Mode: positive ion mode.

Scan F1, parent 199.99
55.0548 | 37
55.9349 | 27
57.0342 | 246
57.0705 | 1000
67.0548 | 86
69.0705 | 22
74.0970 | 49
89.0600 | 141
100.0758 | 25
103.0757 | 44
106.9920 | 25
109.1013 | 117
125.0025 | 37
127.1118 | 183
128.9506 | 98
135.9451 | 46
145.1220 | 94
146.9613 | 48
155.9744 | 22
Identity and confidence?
Probably not a sample metabolite as such: iron adduct ion, FeC4H13O3Cl+. This scan alone may not settle the call. Estimated probability 0.89. Retention time: 227 s.

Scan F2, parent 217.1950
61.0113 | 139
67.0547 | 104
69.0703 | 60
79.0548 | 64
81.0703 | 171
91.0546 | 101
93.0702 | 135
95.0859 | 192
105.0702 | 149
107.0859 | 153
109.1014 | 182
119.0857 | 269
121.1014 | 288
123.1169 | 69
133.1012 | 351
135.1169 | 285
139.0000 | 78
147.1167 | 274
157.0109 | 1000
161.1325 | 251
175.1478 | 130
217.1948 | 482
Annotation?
Small ions: 161.1325 C12H17+, 147.1167 C11H15+, 135.1169 C10H15+, 123.1169 C9H15+, 119.0857 C9H11+, 109.1014 C8H13+, 107.0859 C8H11+, 105.0702 C8H9+, 95.0859 C7H11+, 93.0702 C7H9+, 91.0546 C7H7+, 81.0703 C6H9+, 79.0548 C6H7+, 69.0703 C5H9+, 67.0547 C5H7+. Retention time: 222 s.

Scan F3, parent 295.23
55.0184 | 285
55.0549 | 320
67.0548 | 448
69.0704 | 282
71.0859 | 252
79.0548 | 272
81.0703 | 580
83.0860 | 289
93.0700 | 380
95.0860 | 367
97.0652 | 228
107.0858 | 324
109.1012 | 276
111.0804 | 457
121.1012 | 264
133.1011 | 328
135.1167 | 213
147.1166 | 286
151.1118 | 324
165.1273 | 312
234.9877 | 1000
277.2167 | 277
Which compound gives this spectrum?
Small ions: 95.0860 C7H11+, 93.0700 C7H9+, 83.0860 C6H11+, 81.0703 C6H9+, 79.0548 C6H7+, 71.0859 C5H11+, 69.0704 C5H9+, 67.0548 C5H7+, 55.0184 C3H3O+. Retention time: 213 s.

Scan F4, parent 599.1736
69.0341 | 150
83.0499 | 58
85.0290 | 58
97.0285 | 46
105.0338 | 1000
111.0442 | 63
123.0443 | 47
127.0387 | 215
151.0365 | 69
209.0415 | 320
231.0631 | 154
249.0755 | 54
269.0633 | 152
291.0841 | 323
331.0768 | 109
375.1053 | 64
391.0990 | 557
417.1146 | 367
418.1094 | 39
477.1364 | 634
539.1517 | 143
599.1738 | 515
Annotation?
Small ions: 111.0442 C6H7O2+, 85.0290 C4H5O2+, 69.0341 C4H5O+. Retention time: 225 s.

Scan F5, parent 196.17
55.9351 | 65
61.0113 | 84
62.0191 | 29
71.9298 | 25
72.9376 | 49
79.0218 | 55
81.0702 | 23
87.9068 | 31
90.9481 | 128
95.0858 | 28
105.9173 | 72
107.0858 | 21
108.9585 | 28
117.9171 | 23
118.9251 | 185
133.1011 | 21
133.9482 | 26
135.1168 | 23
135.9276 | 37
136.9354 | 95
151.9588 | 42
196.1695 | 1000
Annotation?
Small ions: 135.1168 C10H15+, 107.0858 C8H11+, 95.0858 C7H11+, 81.0702 C6H9+. Retention time: 222 s.

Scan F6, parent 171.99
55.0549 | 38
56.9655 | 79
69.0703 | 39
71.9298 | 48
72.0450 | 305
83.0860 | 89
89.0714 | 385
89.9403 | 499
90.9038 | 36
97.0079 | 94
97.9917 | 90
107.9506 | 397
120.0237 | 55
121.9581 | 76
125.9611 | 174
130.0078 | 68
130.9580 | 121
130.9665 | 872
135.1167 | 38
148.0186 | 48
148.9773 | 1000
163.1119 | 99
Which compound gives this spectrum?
Reads as inorganic or metal-containing ion. Estimated probability 0.80. Retention time: 222 s.

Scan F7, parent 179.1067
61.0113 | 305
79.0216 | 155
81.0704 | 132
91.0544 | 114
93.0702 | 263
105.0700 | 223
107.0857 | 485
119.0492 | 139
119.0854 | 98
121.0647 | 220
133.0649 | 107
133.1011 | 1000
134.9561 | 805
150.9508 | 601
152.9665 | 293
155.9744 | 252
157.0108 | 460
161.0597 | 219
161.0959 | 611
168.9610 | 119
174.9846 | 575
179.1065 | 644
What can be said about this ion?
Small ions: 161.0959 C11H13O+, 121.0647 C8H9O+, 119.0854 C9H11+, 107.0857 C8H11+, 105.0700 C8H9+, 93.0702 C7H9+, 91.0544 C7H7+, 81.0704 C6H9+. Retention time: 215 s.

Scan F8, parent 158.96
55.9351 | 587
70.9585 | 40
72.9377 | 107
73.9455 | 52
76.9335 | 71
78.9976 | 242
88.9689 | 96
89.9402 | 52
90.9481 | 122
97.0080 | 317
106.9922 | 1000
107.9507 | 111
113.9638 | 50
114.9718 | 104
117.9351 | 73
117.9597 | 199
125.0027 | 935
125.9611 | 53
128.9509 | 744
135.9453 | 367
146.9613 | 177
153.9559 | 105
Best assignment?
Reads as inorganic or metal-containing ion. Estimated probability 0.80. Retention time: 221 s.

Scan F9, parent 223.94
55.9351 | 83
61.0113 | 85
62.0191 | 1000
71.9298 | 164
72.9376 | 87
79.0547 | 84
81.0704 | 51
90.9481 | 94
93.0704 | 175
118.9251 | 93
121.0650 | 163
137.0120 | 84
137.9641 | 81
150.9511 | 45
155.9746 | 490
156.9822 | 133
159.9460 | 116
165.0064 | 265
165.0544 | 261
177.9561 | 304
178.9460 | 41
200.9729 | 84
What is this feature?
Unknown. Retention time: 219 s.

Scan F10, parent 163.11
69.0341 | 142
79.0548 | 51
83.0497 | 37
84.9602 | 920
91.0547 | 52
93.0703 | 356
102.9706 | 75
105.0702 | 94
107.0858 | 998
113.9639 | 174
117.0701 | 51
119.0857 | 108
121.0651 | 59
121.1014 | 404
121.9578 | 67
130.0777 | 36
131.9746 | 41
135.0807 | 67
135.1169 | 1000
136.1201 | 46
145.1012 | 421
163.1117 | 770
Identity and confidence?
Small ions: 145.1012 C11H13+, 135.1169 C10H15+, 119.0857 C9H11+, 117.0701 C9H9+, 107.0858 C8H11+, 105.0702 C8H9+, 93.0703 C7H9+, 91.0547 C7H7+, 69.0341 C4H5O+. Retention time: 222 s.

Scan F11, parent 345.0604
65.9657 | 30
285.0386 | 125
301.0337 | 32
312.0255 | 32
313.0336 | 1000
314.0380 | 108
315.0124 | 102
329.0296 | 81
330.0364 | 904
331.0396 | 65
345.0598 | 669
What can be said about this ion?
Not annotated. Retention time: 215 s.

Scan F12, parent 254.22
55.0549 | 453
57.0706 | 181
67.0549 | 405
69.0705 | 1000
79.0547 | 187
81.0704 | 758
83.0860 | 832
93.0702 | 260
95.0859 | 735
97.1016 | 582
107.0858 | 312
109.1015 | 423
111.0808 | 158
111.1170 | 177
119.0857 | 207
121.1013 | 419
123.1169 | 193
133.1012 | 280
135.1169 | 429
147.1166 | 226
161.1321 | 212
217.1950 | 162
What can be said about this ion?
Unassigned. Retention time: 222 s.

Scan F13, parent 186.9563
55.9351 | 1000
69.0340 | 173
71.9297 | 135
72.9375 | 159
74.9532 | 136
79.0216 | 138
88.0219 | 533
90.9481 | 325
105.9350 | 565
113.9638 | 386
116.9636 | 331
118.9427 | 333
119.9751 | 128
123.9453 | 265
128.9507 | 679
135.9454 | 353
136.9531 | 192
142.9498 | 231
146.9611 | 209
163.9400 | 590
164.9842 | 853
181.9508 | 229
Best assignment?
Reads as inorganic or metal-containing ion. Estimated probability 0.80. Retention time: 227 s.

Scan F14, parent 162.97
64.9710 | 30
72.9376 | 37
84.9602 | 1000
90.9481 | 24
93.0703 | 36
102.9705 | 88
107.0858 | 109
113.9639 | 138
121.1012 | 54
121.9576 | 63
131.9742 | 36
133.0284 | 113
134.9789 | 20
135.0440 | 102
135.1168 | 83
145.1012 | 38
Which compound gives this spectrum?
No annotation. Retention time: 224 s.

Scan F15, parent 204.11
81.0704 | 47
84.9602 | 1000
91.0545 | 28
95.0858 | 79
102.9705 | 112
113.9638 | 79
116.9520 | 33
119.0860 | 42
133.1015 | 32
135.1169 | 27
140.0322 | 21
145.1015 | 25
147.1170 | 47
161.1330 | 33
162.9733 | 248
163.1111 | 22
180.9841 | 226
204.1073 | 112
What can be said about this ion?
Best ion formula, uncertain: C13H15O2+. What was isolated is the M+1 isotope of that ion. Retention time: 222 s.

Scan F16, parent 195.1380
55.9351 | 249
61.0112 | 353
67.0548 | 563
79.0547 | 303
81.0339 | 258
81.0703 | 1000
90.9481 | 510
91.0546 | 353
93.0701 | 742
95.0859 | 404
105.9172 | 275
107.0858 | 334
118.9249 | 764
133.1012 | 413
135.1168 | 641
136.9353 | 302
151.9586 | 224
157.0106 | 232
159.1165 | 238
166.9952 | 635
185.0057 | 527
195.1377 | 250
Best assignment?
Small ions: 135.1168 C10H15+, 107.0858 C8H11+, 95.0859 C7H11+, 93.0701 C7H9+, 91.0546 C7H7+, 81.0703 C6H9+, 81.0339 C5H5O+, 79.0547 C6H7+, 67.0548 C5H7+. Possible markers: 91.0546 (benzyl or tropylium). Retention time: 214 s.

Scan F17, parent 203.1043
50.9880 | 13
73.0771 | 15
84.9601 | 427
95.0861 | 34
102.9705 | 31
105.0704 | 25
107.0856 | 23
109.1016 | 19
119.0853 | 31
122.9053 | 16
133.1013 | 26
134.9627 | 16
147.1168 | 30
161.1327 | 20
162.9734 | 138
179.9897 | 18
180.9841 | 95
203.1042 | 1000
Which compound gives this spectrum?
Small ions: 147.1168 C11H15+, 119.0853 C9H11+, 107.0856 C8H11+, 105.0704 C8H9+, 95.0861 C7H11+. Retention time: 221 s.

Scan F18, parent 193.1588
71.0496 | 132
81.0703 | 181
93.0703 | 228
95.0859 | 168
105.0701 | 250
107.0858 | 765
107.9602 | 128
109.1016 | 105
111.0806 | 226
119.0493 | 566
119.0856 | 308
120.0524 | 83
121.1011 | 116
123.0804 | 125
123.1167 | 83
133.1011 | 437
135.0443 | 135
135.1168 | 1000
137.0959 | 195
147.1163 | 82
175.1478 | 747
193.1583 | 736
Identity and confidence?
Small ions: 137.0959 C9H13O+, 135.1168 C10H15+, 123.1167 C9H15+, 123.0804 C8H11O+, 119.0856 C9H11+, 111.0806 C7H11O+, 109.1016 C8H13+, 107.0858 C8H11+, 105.0701 C8H9+, 95.0859 C7H11+, 93.0703 C7H9+, 81.0703 C6H9+, 71.0496 C4H7O+. Retention time: 227 s.

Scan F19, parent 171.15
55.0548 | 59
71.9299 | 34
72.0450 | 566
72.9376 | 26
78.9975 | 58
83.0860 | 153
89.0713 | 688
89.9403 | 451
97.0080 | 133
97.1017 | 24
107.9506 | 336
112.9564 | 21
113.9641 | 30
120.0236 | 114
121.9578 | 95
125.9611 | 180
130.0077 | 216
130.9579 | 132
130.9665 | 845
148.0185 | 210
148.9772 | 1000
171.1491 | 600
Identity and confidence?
Small ions: 89.0713 C3H9N2O+, 83.0860 C6H11+, 72.0450 C3H6NO+. Retention time: 225 s.

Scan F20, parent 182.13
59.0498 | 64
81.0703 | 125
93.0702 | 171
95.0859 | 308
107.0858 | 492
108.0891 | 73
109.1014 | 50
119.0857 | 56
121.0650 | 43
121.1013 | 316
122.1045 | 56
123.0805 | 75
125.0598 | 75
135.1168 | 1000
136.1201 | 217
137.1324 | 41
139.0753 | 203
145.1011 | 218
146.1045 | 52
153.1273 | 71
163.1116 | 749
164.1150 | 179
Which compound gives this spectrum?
Small ions: 153.1273 C10H17O+, 135.1168 C10H15+, 125.0598 C7H9O2+, 123.0805 C8H11O+, 107.0858 C8H11+, 95.0859 C7H11+, 93.0702 C7H9+, 81.0703 C6H9+. Retention time: 221 s.

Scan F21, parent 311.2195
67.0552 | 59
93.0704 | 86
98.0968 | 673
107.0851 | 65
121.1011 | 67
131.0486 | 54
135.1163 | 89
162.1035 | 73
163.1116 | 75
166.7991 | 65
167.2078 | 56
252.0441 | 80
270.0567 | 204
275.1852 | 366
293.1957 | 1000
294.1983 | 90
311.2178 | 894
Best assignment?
Small ions: 98.0968 C6H12N+, 93.0704 C7H9+. Retention time: 221 s.

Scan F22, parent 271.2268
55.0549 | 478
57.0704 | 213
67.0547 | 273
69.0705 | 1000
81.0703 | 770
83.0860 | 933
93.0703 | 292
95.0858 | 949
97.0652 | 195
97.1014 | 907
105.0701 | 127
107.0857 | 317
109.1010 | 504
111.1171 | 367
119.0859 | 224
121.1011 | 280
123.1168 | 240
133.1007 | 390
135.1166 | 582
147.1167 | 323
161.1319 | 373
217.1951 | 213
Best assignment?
Small ions: 123.1168 C9H15+, 111.1171 C8H15+, 109.1010 C8H13+, 97.1014 C7H13+, 97.0652 C6H9O+, 95.0858 C7H11+, 83.0860 C6H11+, 81.0703 C6H9+, 69.0705 C5H9+, 67.0547 C5H7+, 57.0704 C4H9+. Retention time: 220 s.

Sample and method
Source: Euphorbiaceae
Acquired on: Q-Exactive Plus
Preparation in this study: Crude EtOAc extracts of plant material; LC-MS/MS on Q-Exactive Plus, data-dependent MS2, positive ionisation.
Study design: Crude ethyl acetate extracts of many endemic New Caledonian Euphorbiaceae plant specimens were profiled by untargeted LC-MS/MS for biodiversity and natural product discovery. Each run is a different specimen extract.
Material: plant crude extract
Method: Q-Exactive Plus, ddMS2, positive mode
Setting: New Caledonia
Extract: ethyl acetate
Data set: New Caledonian Euphorbiaceae part2
